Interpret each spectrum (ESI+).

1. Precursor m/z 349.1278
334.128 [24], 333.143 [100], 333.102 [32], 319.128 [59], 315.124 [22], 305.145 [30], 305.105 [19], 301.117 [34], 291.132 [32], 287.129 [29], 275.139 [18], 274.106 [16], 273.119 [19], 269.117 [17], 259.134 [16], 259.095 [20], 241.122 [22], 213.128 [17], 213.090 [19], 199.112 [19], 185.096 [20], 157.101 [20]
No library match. No confident formula. Elutes at 211 s.

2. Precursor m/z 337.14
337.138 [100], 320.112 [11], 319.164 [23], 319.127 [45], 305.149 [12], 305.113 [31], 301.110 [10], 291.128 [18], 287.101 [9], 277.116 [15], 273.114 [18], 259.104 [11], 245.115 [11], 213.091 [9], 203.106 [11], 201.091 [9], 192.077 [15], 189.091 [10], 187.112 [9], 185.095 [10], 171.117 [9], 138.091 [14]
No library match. No confident formula. Fragments with one fitting formula: 171.117 C13H15+. Elutes at 211 s.

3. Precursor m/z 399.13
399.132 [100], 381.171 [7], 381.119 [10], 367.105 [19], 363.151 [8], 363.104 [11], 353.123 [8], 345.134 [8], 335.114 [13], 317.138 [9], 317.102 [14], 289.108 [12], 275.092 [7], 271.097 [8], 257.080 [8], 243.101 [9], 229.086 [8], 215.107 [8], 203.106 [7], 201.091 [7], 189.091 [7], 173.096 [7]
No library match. No confident formula. Elutes at 210 s.

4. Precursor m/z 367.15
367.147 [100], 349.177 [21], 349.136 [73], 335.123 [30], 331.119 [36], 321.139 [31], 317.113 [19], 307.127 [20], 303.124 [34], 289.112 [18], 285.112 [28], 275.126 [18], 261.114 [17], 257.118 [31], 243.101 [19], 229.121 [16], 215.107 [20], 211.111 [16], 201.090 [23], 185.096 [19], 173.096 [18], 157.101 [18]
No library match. No confident formula. Elutes at 214 s.

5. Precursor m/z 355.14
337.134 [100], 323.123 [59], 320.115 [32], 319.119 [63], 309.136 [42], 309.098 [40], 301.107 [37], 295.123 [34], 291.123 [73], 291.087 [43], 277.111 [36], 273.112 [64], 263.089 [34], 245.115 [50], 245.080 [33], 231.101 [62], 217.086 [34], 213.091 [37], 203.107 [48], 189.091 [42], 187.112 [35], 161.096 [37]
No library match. No confident formula. Elutes at 212 s.

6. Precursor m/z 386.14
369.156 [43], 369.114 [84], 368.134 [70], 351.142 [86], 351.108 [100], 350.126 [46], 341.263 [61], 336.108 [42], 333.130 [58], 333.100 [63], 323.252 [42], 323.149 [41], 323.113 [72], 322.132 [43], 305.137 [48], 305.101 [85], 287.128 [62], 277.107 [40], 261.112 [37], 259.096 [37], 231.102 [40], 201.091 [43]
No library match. No confident formula. Elutes at 218 s.

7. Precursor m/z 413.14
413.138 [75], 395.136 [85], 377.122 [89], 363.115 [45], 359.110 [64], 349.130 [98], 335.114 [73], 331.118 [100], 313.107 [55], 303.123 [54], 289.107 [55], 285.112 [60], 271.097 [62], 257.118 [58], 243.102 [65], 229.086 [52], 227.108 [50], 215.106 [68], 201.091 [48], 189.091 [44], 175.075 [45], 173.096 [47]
Probably not a sample metabolite as such: calcium adduct ion, CaC14H31NO8S+. Elutes at 213 s.

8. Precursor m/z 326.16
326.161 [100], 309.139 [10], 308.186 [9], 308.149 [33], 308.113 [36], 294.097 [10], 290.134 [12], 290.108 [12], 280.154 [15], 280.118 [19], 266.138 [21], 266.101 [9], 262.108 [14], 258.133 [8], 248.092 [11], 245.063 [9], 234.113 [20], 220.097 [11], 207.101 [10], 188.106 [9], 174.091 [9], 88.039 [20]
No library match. No confident formula. Fragments with one fitting formula: 88.039 C3H6NO2+. Elutes at 209 s.

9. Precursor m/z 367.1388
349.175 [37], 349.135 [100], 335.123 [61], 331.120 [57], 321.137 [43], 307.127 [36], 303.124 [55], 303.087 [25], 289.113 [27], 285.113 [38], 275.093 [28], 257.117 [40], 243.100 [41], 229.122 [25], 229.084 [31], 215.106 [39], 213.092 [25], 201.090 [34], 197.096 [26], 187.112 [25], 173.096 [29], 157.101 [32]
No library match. No confident formula. Elutes at 214 s.

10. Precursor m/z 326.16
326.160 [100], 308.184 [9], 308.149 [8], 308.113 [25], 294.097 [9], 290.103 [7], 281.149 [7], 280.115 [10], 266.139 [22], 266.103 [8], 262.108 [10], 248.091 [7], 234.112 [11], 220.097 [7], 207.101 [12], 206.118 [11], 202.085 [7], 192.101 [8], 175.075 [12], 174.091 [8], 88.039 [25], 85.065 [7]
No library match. No confident formula. Fragments with one fitting formula: 88.039 C3H6NO2+, 85.065 C5H9O+. Elutes at 215 s.

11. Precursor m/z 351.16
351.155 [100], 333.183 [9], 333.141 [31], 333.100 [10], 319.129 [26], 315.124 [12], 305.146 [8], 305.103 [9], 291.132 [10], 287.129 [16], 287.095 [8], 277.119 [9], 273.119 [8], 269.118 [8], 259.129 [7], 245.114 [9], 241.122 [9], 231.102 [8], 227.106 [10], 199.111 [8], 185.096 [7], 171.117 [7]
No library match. No confident formula. Fragments with one fitting formula: 171.117 C13H15+. Elutes at 217 s.

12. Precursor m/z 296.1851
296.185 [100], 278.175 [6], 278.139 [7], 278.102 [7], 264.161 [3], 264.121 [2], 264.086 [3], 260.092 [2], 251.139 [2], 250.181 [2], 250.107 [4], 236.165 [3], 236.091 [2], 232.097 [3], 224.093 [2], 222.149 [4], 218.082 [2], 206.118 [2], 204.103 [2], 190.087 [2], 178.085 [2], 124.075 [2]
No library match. No confident formula. Elutes at 210 s.

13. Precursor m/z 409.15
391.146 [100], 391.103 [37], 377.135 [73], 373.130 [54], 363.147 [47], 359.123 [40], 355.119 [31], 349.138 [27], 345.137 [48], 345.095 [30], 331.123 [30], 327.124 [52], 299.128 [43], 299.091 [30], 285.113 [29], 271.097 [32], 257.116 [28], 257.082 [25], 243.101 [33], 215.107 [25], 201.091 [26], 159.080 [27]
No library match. No confident formula. Elutes at 216 s.

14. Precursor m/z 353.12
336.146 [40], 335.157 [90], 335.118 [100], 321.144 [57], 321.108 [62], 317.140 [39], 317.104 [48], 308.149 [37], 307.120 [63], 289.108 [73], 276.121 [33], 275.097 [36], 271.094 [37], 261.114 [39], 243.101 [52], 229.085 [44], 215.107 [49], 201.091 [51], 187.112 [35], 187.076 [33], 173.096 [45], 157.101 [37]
Probably not a sample metabolite as such: calcium adduct ion, CaC15H25N2O3S+. Elutes at 215 s.

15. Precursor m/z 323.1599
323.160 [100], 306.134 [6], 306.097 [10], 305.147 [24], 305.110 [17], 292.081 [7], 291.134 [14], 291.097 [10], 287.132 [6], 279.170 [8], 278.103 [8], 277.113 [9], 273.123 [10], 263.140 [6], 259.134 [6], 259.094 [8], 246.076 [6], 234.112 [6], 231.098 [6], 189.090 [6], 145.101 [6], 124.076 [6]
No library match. No confident formula. Fragments with one fitting formula: 145.101 C11H13+, 124.076 C7H10NO+. Elutes at 213 s.

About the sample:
Source given for the study: environmental samples
MS platform: Q Exactive
Latitude and longitude as deposited: 34.85 N, 121.40 W
Material: seawater dissolved organic matter
Extract: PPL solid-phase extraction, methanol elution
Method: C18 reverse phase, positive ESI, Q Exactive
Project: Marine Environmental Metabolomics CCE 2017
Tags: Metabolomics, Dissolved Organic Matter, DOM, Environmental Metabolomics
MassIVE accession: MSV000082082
